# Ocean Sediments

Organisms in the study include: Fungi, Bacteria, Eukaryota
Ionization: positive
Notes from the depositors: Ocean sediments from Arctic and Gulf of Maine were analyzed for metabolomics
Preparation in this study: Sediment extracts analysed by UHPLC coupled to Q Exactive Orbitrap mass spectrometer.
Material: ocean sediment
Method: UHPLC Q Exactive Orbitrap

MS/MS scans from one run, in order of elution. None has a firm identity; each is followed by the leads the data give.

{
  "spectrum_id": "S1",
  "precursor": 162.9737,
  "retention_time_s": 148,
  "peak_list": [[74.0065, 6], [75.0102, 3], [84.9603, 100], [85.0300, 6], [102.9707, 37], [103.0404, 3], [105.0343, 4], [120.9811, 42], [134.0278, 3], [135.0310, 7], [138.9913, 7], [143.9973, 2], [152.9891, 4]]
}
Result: Likely inorganic or metal-containing ion.

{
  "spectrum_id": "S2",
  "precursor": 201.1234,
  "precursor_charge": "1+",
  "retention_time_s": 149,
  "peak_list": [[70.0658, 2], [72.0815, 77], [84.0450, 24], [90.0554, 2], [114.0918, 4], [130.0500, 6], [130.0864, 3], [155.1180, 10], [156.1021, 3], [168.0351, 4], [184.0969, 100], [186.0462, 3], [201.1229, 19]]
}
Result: Ion C9H17N2O3+, likely [M+H]+ of C9H16N2O3; structure open. Class: Carboxylic acids and derivatives.
Possible structures for C9H16N2O3 [M+H]+ (probability): 0.19 2-amino-5-oxo-5-pyrrolidin-1-ylpentanoic acid, NC(CCC(=O)N1CCCC1)C(=O)O (in silico); 0.81 something else
Peaks: 201.1229: precursor; 184.0969: C9H14NO3+ (NH3 lost); 155.1180: C8H15N2O+ (CH2O2 lost); 130.0500: C5H8NO3+ (C4H9N lost); 114.0918: C6H12NO+ (C3H5NO2 lost); 84.0450: C4H6NO+; 72.0815: C4H10N+

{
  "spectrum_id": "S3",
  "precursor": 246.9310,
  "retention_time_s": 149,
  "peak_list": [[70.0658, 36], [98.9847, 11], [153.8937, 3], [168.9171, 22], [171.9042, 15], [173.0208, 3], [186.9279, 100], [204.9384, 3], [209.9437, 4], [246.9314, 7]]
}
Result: Likely inorganic or metal-containing ion.

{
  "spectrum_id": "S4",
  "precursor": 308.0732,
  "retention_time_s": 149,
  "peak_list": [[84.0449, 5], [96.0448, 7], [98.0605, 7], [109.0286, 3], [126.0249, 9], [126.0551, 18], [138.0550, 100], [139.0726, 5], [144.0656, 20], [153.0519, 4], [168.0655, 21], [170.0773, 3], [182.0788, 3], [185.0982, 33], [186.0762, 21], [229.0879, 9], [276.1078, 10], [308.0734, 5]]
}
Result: Low-mass fragments fit 168.0655 C8H10NO3+, 144.0656 C6H10NO3+, 138.0550 C7H8NO2+, 126.0551 C6H8NO2+, 98.0605 C5H8NO+, 96.0448 C5H6NO+. Ranked ion formulas (unconfirmed): C10H18N3O4S2+ 0.48. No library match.

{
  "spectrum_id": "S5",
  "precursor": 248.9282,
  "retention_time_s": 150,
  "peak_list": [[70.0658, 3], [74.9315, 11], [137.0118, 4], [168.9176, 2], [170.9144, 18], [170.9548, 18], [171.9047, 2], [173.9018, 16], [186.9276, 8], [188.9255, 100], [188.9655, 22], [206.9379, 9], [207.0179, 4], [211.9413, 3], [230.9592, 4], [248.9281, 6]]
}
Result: Likely inorganic or metal-containing ion.

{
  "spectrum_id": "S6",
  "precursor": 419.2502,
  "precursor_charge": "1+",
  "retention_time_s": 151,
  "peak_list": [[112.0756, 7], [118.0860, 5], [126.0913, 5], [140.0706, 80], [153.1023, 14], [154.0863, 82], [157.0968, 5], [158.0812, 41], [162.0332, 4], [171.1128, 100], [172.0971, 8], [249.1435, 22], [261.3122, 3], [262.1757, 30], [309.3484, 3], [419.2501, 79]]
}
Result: Low-mass fragments fit 172.0971 C8H14NO3+, 171.1128 C8H15N2O2+, 158.0812 C7H12NO3+, 154.0863 C8H12NO2+, 153.1023 C8H13N2O+, 140.0706 C7H10NO2+, 126.0913 C7H12NO+, 118.0860 C5H12NO2+, 112.0756 C6H10NO+. Ranked ion formulas (unconfirmed): C18H35N4O7+ 0.26. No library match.

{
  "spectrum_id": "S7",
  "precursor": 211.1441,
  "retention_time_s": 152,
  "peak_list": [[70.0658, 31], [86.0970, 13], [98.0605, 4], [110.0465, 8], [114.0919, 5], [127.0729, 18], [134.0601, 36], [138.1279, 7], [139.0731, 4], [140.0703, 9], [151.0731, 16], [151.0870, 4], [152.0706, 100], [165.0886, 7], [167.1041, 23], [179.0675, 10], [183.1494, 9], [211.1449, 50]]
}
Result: [M+H]+ of C11H18N2O2; a weak lead is Cyclo(proline-leucine), CC(C)CC1NC(=O)C2CCCN2C1=O or something close to it. Class: Carboxylic acids and derivatives.
Possible structures for C11H18N2O2 [M+H]+ (probability): 0.34 Cyclo(proline-leucine), CC(C)CC1NC(=O)C2CCCN2C1=O; 0.66 something else
Peaks: 211.1449: precursor; 183.1494: C10H19N2O+ (CO lost); 152.0706: C8H10NO2+ (C3H9N lost); 151.0870: C8H11N2O+ (C3H8O lost); 140.0703: C7H10NO2+ (C4H9N lost); 138.1279: C9H16N+ (C2H3NO2 lost); 134.0601: C8H8NO+ (C3H11NO lost); 114.0919: C6H12NO+ (C5H7NO lost); 98.0605: C5H8NO+; 86.0970: C5H12N+; 70.0658: C4H8N+

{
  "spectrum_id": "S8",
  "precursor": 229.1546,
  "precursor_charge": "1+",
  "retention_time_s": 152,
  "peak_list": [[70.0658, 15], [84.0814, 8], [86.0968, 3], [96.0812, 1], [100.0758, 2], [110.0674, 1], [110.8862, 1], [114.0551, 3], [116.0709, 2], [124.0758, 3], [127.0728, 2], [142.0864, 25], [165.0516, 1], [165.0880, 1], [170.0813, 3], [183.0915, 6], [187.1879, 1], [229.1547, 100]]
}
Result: Tentatively Tmap, CC(C(=O)N1CCCC1C(=O)[O-])[N+](C)(C)C (C11H21N2O3, [M]+). Class: Carboxylic acids and derivatives.
Possible structures for C11H20N2O3 [M]+ (probability): 0.68 Tmap, CC(C(=O)N1CCCC1C(=O)[O-])[N+](C)(C)C; 0.32 something else
Peaks: 229.1547: precursor; 170.0813: C8H12NO3+ (C3H9N lost); 142.0864: C7H12NO2+ (C4H9NO lost); 124.0758: C7H10NO+; 116.0709: C5H10NO2+; 114.0551: C5H8NO2+; 100.0758: C5H10NO+; 96.0812: C6H10N+; 86.0968: C5H12N+; 84.0814: C5H10N+; 70.0658: C4H8N+

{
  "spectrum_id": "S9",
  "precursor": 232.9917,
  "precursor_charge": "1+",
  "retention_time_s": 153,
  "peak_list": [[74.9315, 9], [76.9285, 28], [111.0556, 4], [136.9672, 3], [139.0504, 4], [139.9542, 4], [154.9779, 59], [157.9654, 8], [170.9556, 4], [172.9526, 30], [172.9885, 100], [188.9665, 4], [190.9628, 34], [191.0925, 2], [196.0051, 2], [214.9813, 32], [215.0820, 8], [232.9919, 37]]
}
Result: Likely inorganic or metal-containing ion.

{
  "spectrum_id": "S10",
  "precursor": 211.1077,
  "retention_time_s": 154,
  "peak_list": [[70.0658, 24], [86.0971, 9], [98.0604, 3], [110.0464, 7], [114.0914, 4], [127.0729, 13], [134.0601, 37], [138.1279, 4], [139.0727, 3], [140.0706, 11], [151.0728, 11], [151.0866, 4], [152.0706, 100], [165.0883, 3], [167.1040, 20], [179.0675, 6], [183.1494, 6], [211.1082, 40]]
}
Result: Tentatively CC(=O)NCc1c(CO)cnc(C)c1O (C10H14N2O3, [M+H]+).
Possible structures for C10H14N2O3 [M+H]+ (probability): 0.58 CC(=O)NCc1c(CO)cnc(C)c1O; 0.04 CC(=O)NCc1c(C)cc(C)n(O)c1=O; 0.38 something else
Peaks: 211.1082: precursor; 152.0706: C8H10NO2+ (C2H5NO lost); 151.0866: C8H11N2O+ (C2H4O2 lost); 140.0706: C7H10NO2+ (C3H5NO lost); 134.0601: C8H8NO+ (C2H7NO2 lost); 86.0971: C5H12N+; 70.0658: C4H8N+

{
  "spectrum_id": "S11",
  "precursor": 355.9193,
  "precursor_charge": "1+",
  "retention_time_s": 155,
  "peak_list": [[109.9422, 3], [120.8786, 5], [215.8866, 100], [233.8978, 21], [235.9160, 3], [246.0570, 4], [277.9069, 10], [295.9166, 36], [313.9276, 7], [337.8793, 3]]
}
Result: Likely inorganic or metal-containing ion.

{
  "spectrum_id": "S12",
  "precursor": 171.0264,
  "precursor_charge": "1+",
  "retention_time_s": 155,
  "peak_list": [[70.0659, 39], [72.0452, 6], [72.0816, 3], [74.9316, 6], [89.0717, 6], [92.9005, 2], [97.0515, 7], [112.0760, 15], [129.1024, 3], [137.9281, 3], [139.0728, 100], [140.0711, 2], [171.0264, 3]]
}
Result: No confident formula. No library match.

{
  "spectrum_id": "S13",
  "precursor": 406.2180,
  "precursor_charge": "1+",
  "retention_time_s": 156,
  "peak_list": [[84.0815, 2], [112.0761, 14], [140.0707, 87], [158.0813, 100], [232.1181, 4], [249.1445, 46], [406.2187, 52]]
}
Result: Ranked ion formulas (unconfirmed): C17H32N3O8+ 0.55. Under C17H32N3O8+: assigned ions: 249.1445 C10H21N2O5+, 158.0813 C7H12NO3+, 140.0707 C7H10NO2+, 112.0761 C6H10NO+. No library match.

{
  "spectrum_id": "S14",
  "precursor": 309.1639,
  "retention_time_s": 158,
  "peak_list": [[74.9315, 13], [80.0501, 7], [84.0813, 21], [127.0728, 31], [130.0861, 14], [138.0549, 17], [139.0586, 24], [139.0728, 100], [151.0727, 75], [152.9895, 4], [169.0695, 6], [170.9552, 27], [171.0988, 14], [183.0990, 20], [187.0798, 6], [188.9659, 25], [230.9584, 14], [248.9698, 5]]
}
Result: Low-mass fragments fit 138.0549 C7H8NO2+, 130.0861 C6H12NO2+, 84.0813 C5H10N+, 80.0501 C5H6N+. No confident formula. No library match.

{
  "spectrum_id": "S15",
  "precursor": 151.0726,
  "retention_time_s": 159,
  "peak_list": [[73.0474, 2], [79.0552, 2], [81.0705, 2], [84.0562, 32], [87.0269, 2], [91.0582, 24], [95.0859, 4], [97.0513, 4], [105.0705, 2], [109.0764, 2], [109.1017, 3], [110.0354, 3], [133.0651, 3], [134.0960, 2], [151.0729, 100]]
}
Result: Low-mass fragments fit 110.0354 C4H4N3O+, 109.0764 C6H9N2+, 97.0513 C3H5N4+, 95.0859 C7H11+, 84.0562 C3H6N3+, 81.0705 C6H9+. No confident formula. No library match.
